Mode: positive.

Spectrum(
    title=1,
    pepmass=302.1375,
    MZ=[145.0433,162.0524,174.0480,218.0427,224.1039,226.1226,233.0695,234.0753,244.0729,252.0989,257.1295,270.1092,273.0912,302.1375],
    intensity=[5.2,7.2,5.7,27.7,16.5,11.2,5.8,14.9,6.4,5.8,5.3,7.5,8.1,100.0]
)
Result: Tentative composition C17H20NO4+. Retention time: 195 s.

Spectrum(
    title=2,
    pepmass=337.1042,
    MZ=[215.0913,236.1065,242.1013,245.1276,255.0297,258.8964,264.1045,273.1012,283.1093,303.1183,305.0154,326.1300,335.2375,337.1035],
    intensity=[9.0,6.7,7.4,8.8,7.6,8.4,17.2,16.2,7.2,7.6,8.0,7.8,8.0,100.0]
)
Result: Tentative composition C20H17O5+. This scan alone may not settle the call. Retention time: 196 s.

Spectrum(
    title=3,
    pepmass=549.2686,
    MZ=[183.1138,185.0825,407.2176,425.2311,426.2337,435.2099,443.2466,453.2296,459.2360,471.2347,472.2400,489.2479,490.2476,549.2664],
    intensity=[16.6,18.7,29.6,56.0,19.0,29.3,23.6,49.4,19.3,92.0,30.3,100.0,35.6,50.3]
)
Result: Tentative composition C29H41O10+. Retention time: 197 s.
Peak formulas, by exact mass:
407.2176 = C26H31O4+
425.2311 = C26H33O5+
435.2099 = C27H31O5+
459.2360 = C26H35O7+
471.2347 = C27H35O7+
489.2479 = C27H37O8+
549.2664 = C29H41O10+ precursor

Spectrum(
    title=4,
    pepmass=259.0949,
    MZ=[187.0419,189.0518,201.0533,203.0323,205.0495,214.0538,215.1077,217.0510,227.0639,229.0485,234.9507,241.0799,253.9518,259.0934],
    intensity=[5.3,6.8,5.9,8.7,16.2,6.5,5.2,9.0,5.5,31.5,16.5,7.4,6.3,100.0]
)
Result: Tentative composition C15H15O4+. Retention time: 197 s.

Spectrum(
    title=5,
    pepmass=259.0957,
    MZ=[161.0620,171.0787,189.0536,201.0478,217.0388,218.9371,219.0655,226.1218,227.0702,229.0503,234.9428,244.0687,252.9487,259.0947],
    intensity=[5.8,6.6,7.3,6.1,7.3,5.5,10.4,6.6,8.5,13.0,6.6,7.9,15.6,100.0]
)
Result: C15H15O4+; most likely C15H14O4 as [M+H]+. No structure assigned. Retention time: 198 s.

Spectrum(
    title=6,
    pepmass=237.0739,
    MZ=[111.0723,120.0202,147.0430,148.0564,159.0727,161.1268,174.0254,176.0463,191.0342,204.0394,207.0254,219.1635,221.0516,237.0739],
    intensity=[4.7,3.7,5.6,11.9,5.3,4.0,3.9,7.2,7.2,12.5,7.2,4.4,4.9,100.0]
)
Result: Ion formula C12H13O5+; adduct and structure open. This scan alone may not settle the call. Retention time: 198 s.

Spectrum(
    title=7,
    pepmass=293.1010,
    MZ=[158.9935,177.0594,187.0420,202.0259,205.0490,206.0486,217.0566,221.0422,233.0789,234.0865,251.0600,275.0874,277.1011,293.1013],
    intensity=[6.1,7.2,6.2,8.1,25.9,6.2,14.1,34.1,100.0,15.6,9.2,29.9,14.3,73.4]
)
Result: Tentative composition C15H17O6+. Retention time: 198 s.
Peak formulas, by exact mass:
205.0490 = C11H9O4+
221.0422 = C11H9O5+
233.0789 = C13H13O4+
275.0874 = C15H15O5+
293.1013 = C15H17O6+ precursor

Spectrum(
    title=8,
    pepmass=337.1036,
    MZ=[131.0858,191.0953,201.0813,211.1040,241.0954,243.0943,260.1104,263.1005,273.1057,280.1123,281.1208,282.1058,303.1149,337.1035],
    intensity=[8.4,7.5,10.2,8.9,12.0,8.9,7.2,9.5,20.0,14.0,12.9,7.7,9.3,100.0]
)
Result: Tentative composition C20H17O5+. This scan alone may not settle the call. Retention time: 199 s.

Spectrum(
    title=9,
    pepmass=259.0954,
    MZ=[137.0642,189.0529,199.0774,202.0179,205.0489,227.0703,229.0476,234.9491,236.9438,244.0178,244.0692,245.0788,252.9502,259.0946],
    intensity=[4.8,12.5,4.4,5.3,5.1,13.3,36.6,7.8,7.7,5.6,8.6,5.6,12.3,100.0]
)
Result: Tentative composition C15H15O4+. Retention time: 200 s.
Peak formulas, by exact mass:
189.0529 = C11H9O3+
205.0489 = C11H9O4+
227.0703 = C14H11O3+
229.0476 = C13H9O4+
245.0788 = C14H13O4+
259.0946 = C15H15O4+ precursor
Candidates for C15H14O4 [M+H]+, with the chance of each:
9% 4-methoxy-8,8-dimethylpyrano[2,3-f]chromen-2-one, COc1cc(=O)oc2c3c(ccc12)OC(C)(C)C=C3
7% 5-Methoxyseselin, COc1cc2c(c3oc(=O)ccc13)C=CC(C)(C)O2
4% Xanthoxyletin, COc1c2c(cc3oc(=O)ccc13)OC(C)(C)C=C2
80% something else

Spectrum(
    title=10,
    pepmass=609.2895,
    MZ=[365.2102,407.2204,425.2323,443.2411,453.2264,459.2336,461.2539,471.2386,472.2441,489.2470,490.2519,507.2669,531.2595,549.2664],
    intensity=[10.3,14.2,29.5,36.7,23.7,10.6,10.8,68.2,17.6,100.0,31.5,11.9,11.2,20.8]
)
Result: Tentative composition C31H45O12+. Retention time: 201 s.
Peak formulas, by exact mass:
365.2102 = C24H29O3+
443.2411 = C26H35O6+
453.2264 = C20H37O11+
459.2336 = C26H35O7+
489.2470 = C27H37O8+
531.2595 = C29H39O9+
549.2664 = C29H41O10+

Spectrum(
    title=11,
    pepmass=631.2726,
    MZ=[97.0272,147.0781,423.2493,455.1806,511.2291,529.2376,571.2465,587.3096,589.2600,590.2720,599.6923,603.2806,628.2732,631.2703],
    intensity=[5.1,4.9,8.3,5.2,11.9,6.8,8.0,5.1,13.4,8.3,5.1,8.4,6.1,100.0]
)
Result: Tentative composition C31H44NaO12+. Retention time: 201 s.
Peak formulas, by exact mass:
97.0272 = C5H5O2+
571.2465 = C29H40NaO10+
631.2703 = C31H44NaO12+ precursor
Candidates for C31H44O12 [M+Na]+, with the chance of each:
10% CCC(C)(OC(C)=O)C(=O)OC1C(O)CC2C(C)(C3CC4C=COC4O3)C(C)CC(OC(C)=O)C2(COC(C)=O)C12CO2
90% something else

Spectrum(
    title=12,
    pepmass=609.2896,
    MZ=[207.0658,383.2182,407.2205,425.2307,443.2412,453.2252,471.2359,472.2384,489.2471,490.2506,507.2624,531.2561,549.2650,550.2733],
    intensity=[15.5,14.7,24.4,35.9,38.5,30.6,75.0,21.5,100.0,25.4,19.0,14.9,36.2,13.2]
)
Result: Tentative composition C31H45O12+. Retention time: 202 s.
Peak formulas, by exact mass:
383.2182 = C24H31O4+
425.2307 = C26H33O5+
443.2412 = C26H35O6+
471.2359 = C27H35O7+
489.2471 = C27H37O8+
531.2561 = C29H39O9+
549.2650 = C29H41O10+

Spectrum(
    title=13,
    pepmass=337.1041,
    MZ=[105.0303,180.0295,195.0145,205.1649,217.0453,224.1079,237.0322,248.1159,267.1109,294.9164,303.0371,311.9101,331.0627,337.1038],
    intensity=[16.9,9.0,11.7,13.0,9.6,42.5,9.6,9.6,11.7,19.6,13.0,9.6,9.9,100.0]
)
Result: Tentative composition C20H17O5+. This scan alone may not settle the call. Much of the strong signal is not assigned to this ion. Retention time: 203 s.

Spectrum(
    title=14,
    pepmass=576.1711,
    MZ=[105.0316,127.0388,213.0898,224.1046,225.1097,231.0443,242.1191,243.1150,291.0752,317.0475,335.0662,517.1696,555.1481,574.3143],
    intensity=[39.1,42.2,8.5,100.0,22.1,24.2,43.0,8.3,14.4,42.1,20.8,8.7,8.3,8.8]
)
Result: C27H30NO13+; most likely C27H29NO13 as [M+H]+. No structure assigned. Retention time: 204 s.
Peak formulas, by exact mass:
105.0316 = C7H5O+
127.0388 = C6H7O3+
213.0898 = C14H13O2+
224.1046 = C15H14NO+
243.1150 = C19H15+
317.0475 = C12H13O10+
517.1696 = C26H29O11+

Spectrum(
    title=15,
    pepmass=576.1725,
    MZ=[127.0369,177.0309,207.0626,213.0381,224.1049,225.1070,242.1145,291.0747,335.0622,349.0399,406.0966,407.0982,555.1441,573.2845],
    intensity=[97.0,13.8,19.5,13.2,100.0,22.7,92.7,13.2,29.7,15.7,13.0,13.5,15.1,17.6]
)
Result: Tentative composition C27H30NO13+. Retention time: 204 s.
Peak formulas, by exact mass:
127.0369 = C6H7O3+
207.0626 = C11H11O4+
213.0381 = C9H9O6+
224.1049 = C15H14NO+
242.1145 = C15H16NO2+
406.0966 = C15H20NO12+

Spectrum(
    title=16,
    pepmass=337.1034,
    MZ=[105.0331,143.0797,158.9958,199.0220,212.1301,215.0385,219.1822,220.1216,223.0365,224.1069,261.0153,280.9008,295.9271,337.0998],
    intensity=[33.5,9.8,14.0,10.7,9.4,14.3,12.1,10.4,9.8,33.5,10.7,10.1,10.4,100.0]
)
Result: Tentative composition C18H18NaO5+. Another ion of the same compound would help confirm this. Retention time: 205 s.

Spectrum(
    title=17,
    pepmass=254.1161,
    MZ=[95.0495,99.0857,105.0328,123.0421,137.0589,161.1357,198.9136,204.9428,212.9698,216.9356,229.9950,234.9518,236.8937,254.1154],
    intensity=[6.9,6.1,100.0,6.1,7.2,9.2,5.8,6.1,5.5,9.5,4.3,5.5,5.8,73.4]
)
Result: Tentative composition C16H16NO2+. Retention time: 205 s.
Peak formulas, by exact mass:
95.0495 = C6H7O+
105.0328 = C7H5O+
123.0421 = C7H7O2+
137.0589 = C8H9O2+
254.1154 = C16H16NO2+ precursor

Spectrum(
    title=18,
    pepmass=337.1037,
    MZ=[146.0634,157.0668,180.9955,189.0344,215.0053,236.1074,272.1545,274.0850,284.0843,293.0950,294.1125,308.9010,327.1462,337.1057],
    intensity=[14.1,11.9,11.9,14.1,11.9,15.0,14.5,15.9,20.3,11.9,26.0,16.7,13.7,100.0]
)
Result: Tentative composition C20H17O5+. This scan alone may not settle the call. Much of the strong signal is not assigned to this ion. Retention time: 206 s.

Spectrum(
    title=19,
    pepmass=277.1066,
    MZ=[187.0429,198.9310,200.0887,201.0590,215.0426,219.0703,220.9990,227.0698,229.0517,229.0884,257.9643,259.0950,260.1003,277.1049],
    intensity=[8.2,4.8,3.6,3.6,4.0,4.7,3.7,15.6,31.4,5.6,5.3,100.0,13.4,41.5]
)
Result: C15H17O5+; most likely C15H16O5 as [M+H]+. No structure assigned. This scan alone may not settle the call. Retention time: 208 s.
Peak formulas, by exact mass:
227.0698 = C14H11O3+
259.0950 = C15H15O4+
277.1049 = C15H17O5+ precursor

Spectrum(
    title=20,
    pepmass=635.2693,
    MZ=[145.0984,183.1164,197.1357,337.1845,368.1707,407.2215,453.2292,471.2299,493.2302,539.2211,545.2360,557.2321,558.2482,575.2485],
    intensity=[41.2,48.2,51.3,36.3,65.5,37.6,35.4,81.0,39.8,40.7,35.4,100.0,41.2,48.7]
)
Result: Tentative composition C32H43O13+. Retention time: 210 s.
Peak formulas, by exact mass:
183.1164 = C14H15+
337.1845 = C15H29O8+
453.2292 = C20H37O11+
539.2211 = C30H35O9+
545.2360 = C29H37O10+
557.2321 = C30H37O10+
575.2485 = C30H39O11+

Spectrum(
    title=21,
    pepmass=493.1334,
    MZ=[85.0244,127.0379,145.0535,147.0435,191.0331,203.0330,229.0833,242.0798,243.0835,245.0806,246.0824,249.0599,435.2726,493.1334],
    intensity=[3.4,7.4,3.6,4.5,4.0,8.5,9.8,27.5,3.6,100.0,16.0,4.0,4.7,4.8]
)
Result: Tentative composition C23H25O12+. Retention time: 211 s.
Peak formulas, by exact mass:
127.0379 = C6H7O3+
147.0435 = C9H7O2+
191.0331 = C10H7O4+
203.0330 = C11H7O4+
229.0833 = C14H13O3+
245.0806 = C14H13O4+
249.0599 = C9H13O8+
493.1334 = C23H25O12+ precursor

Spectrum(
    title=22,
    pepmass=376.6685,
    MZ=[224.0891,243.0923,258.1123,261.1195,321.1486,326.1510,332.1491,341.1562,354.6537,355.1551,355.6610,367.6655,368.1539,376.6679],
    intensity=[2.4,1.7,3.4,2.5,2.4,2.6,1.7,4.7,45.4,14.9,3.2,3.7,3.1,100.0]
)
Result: Reads as inorganic or metal-containing ion. This scan alone may not settle the call. Retention time: 213 s.

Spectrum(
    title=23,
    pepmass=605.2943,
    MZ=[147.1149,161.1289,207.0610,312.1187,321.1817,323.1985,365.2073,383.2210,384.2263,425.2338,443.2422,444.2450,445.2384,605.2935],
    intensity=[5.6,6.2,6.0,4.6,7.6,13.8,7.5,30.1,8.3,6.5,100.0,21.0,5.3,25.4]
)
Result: C32H45O11+; most likely C32H44O11 as [M+H]+. No structure assigned. Retention time: 214 s.
Peak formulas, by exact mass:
147.1149 = C11H15+
321.1817 = C22H25O2+
323.1985 = C22H27O2+
365.2073 = C24H29O3+
383.2210 = C24H31O4+
425.2338 = C19H37O10+
443.2422 = C26H35O6+
445.2384 = C22H37O9+
605.2935 = C32H45O11+ precursor
Candidates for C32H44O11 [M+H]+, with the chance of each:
23% CC(=O)OC1C(c2ccc(=O)oc2)C2(C)CCC3C(CCC4CC(OC5OC(CO)C(O)C(O)C5O)CCC43C)C23OC13
7% CC(=O)OC1CC2(O)C3CCC4=CC(OC5OC(CO)C(O)C(O)C5O)CCC4(C)C3CCC2(C)C1c1ccc(=O)oc1
70% something else

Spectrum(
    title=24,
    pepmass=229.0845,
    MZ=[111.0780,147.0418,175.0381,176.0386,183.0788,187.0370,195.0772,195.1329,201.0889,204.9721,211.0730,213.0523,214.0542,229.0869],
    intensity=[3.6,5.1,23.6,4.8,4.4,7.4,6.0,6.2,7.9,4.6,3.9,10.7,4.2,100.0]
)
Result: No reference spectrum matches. Candidate ion formulas, none certain: C14H13O3+ (56% of fragment height). The first would be C14H12O3 as [M+H]+. Under C14H13O3+: peaks explained: 213.0523 C13H9O3+, 211.0730 C14H11O2+, 201.0889 C13H13O2+, 187.0370 C11H7O3+, 183.0788 C13H11O+, 175.0381 C10H7O3+, 147.0418 C9H7O2+. Precursor loses H2O to 211.0730, CO to 201.0889, C3H6 to 187.0370, CH2O2 to 183.0788. Retention time: 215 s.

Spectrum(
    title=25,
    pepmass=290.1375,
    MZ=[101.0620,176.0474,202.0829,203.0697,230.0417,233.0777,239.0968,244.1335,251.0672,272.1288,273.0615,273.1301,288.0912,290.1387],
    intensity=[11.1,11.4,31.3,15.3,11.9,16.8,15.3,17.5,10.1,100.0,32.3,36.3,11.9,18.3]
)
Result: Tentative composition C16H20NO4+. Retention time: 215 s.

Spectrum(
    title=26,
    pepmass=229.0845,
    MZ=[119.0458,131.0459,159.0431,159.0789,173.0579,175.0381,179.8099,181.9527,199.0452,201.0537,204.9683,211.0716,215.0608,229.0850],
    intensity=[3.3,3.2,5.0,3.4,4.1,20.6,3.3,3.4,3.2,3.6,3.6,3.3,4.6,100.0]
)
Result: Tentative composition C14H13O3+. Retention time: 216 s.

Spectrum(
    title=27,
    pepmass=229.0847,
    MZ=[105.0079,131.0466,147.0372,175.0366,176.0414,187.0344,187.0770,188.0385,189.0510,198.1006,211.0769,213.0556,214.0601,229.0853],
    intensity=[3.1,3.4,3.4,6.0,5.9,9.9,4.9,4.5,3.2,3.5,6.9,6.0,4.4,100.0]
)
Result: Tentative composition C14H13O3+. Retention time: 217 s.

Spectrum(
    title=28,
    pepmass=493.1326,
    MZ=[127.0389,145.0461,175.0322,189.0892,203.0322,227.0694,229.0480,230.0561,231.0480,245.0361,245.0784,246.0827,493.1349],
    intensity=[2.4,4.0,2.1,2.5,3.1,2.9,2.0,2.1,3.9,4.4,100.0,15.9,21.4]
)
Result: Tentative composition C23H25O12+. Retention time: 219 s.
Peak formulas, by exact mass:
245.0784 = C14H13O4+
493.1349 = C23H25O12+ precursor

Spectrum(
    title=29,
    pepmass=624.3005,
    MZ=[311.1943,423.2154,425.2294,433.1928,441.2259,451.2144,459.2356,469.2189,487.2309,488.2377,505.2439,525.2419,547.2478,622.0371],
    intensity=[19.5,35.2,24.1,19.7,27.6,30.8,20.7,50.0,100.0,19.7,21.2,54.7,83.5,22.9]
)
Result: Tentative composition C31H46NO12+. Retention time: 226 s.
Peak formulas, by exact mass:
425.2294 = C26H33O5+
451.2144 = C20H35O11+
459.2356 = C26H35O7+
487.2309 = C27H35O8+
488.2377 = C30H34NO5+
525.2419 = C30H37O8+
547.2478 = C29H39O10+

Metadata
Sample origin: Citrus sinensis
MS platform: maXis 4G
Preparation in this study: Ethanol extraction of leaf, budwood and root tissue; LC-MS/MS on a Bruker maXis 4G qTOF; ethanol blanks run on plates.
Run details: strain: Temple scion; disease rating: 3; extract: ethanol; genotype: rootstock Cleopatra Mandarin; material: Leaf; setting: orchard grove
Data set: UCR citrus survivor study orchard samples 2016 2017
